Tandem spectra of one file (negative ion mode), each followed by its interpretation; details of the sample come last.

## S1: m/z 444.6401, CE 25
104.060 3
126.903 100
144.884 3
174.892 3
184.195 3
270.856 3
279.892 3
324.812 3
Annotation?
Reads as inorganic or metal-containing ion. Elutes at 19.3 min.

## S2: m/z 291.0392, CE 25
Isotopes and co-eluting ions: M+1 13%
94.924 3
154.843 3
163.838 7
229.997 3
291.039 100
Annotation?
Reads as inorganic or metal-containing ion. Elutes at 19.3 min.

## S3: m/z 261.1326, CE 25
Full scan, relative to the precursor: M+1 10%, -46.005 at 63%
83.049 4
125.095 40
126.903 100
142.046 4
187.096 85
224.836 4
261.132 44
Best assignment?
Ion formula probably C12H21O6-. May be an in-source fragment. Elutes at 19.4 min.
Peak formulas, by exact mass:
- m/z 125.095 C8H13O-
- m/z 187.096 C9H15O4- loss of C3H6O2
- m/z 261.132 C12H21O6- precursor

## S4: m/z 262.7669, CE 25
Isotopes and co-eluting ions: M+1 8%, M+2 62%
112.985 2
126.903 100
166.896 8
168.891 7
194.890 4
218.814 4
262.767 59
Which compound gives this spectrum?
Reads as inorganic or metal-containing ion. Elutes at 19.4 min.

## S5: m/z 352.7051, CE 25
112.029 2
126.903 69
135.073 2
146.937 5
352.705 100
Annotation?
Reads as inorganic or metal-containing ion. Elutes at 19.4 min.

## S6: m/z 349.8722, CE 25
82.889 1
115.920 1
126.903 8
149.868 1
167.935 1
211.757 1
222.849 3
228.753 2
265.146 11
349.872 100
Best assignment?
Reads as inorganic or metal-containing ion. Elutes at 19.5 min.

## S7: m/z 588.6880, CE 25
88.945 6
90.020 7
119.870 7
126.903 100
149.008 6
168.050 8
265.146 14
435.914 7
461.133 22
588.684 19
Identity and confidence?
Reads as inorganic or metal-containing ion. Elutes at 19.5 min.

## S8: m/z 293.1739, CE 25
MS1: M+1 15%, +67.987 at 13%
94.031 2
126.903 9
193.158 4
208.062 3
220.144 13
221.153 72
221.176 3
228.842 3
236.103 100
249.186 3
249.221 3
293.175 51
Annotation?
Formula candidates: C17H25O4- (55% of fragment height). Elutes at 19.6 min.

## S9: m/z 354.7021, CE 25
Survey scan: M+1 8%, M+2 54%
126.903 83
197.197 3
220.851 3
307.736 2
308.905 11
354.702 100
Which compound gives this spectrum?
Reads as inorganic or metal-containing ion. Elutes at 19.6 min.

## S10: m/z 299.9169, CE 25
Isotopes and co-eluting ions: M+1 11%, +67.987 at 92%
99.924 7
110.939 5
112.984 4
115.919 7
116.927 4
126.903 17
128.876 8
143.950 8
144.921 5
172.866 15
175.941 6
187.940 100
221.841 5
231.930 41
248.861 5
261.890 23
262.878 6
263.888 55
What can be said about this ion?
Reads as inorganic or metal-containing ion. Elutes at 19.6 min.

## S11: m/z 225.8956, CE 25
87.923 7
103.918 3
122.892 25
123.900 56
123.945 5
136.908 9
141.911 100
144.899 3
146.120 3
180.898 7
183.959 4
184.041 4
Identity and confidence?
Reads as inorganic or metal-containing ion. Elutes at 19.6 min.

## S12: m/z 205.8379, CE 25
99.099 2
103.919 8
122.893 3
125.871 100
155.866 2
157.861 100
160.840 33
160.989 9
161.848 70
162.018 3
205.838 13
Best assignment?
Reads as inorganic or metal-containing ion. Elutes at 19.6 min.

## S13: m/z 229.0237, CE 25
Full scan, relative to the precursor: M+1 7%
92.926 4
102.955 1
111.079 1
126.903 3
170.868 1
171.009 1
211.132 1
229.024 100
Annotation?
Reads as inorganic or metal-containing ion. Elutes at 19.7 min.

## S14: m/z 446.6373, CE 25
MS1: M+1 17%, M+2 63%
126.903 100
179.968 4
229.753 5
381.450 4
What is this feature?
Reads as inorganic or metal-containing ion. Elutes at 19.7 min.

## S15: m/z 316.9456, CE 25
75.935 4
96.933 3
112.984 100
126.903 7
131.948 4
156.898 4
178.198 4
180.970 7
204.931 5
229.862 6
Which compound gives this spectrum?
Reads as salt cluster ion (C5HO6F6Na2-). The spectrum may be mixed. Elutes at 19.7 min.

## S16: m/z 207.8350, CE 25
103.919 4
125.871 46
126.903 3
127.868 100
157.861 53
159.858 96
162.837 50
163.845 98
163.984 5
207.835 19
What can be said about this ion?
Reads as inorganic or metal-containing ion. Elutes at 19.7 min.

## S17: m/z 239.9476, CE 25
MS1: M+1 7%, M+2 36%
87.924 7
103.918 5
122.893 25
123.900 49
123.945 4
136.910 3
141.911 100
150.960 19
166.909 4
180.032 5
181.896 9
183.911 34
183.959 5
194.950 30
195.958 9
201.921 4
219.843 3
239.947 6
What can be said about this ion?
Reads as inorganic or metal-containing ion. Elutes at 19.7 min.

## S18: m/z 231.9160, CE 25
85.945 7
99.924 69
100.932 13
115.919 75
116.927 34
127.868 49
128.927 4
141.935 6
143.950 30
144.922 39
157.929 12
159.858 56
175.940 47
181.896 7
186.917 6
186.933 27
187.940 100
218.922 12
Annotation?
Reads as inorganic or metal-containing ion. The spectrum may be mixed. Elutes at 19.7 min.

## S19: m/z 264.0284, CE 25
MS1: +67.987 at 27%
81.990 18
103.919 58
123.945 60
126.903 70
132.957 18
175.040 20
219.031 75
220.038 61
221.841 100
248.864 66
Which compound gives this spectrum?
Reads as inorganic or metal-containing ion. Elutes at 19.8 min.

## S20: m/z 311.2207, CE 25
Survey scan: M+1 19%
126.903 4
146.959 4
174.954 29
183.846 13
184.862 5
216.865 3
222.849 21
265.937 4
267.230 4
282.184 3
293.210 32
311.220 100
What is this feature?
A weak lead: FA 18:2;O2, C18H32O4, [M-H]-. Elutes at 19.8 min.

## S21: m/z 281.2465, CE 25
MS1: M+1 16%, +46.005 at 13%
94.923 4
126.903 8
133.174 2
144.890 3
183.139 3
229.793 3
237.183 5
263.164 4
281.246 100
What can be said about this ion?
Ion formula probably C18H33O2-. A better scan would help confirm this. Elutes at 19.8 min.

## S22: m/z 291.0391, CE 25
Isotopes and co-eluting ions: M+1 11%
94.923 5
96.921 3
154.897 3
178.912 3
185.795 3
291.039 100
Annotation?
Reads as inorganic or metal-containing ion. Elutes at 19.8 min.

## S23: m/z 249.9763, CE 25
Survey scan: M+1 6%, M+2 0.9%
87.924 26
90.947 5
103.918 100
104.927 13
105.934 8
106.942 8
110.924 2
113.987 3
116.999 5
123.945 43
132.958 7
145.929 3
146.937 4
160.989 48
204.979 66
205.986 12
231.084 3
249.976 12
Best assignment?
Reads as inorganic or metal-containing ion. Elutes at 19.8 min.

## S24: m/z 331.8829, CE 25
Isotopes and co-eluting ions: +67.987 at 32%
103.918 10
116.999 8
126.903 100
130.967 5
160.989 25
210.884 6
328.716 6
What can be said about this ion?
Reads as inorganic or metal-containing ion. Elutes at 19.8 min.

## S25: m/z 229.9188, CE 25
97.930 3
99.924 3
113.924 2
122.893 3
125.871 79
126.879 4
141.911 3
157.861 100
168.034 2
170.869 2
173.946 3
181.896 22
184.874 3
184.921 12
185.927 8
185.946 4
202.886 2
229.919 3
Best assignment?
Reads as inorganic or metal-containing ion. Elutes at 19.8 min.

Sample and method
Acquired on: Thermo Q Exactive Plus Orbitrap
Method: negative mode, reversed phase C18
Run type: pooled QC
Sample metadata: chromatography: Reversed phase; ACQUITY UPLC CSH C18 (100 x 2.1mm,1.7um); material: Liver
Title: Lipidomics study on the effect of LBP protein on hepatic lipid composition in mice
